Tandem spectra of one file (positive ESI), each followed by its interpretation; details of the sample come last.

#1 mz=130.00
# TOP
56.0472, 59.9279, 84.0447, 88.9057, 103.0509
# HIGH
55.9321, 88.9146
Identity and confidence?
Reads as inorganic or metal-containing ion. Retention 339 s.

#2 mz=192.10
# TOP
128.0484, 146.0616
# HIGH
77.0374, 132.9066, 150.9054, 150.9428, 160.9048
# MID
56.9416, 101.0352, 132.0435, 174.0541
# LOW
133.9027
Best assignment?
Reads as inorganic or metal-containing ion. A better scan would help confirm this. Retention 340 s.

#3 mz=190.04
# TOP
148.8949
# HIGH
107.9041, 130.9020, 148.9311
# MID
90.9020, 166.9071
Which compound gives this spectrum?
Reads as inorganic or metal-containing ion. Retention 340 s.

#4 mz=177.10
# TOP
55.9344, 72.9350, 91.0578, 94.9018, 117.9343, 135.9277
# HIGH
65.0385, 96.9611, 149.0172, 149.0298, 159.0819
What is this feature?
Reads as inorganic or metal-containing ion. A better scan would help confirm this. The spectrum may be mixed. Retention 341 s.

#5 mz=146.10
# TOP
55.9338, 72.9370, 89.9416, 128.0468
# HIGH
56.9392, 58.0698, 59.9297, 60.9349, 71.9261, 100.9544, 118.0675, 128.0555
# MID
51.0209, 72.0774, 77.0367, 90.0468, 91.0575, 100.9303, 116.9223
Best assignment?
Reads as inorganic or metal-containing ion. A better scan would help confirm this. Retention 340 s.

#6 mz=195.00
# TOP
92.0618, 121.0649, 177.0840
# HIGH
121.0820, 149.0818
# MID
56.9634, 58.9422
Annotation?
No formula scored well. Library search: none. Retention 341 s.

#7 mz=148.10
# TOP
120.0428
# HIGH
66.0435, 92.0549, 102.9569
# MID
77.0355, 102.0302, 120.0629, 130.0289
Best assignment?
Reads as inorganic or metal-containing ion. A better scan would help confirm this. Retention 340 s.

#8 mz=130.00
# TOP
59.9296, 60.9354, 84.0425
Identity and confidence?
Reads as inorganic or metal-containing ion. Retention 341 s.

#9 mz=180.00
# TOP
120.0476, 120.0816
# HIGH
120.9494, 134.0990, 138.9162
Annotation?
Reads as inorganic or metal-containing ion. A better scan would help confirm this. Retention 339 s.

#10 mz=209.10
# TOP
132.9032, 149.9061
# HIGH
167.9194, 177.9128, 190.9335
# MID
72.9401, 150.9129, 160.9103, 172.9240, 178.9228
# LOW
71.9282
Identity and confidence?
Reads as inorganic or metal-containing ion. Retention 339 s.

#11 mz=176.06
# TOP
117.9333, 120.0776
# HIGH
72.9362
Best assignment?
Reads as inorganic or metal-containing ion. A better scan would help confirm this. The spectrum may be mixed. Retention 340 s.

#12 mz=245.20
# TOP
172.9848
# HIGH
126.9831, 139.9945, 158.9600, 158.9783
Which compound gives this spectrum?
Reads as inorganic or metal-containing ion. A better scan would help confirm this. Retention 342 s.

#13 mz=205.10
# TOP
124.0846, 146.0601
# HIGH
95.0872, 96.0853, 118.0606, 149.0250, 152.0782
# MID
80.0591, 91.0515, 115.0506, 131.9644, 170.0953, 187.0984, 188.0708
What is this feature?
Reads as inorganic or metal-containing ion. A better scan would help confirm this. Retention 341 s.

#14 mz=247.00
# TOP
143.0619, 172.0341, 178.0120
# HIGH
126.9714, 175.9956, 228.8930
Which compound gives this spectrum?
Reads as inorganic or metal-containing ion. A better scan would help confirm this. Retention 339 s.

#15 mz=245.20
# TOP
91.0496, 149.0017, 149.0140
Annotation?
Reads as inorganic or metal-containing ion. A better scan would help confirm this. Retention 339 s.

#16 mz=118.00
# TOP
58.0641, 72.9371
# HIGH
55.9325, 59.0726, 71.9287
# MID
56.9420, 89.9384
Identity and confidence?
Reads as inorganic or metal-containing ion. Retention 341 s.

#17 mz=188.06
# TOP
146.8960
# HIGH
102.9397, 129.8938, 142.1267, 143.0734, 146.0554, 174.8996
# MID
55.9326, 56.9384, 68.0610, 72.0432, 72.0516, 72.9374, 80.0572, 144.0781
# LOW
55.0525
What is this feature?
Reads as inorganic or metal-containing ion. A better scan would help confirm this. Retention 340 s.

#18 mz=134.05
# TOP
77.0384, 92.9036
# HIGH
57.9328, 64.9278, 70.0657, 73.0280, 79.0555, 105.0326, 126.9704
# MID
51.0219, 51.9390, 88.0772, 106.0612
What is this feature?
Reads as inorganic or metal-containing ion. A better scan would help confirm this. Retention 340 s.

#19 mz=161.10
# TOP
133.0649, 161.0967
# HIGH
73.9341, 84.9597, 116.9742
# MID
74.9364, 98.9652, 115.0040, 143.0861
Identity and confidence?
Reads as inorganic or metal-containing ion. A better scan would help confirm this. Retention 341 s.

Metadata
Organism: Mus musculus
Acquired on: ABI Sciex 5600 TripleTOF
This injection: genotype: Ahr knockout (Ahr-/-); material: serum; treatment: none (chow diet); chromatography: Reversed phase; ACQUITY UPLC BEH C18 (100 x 2.1mm,1.7um)
Data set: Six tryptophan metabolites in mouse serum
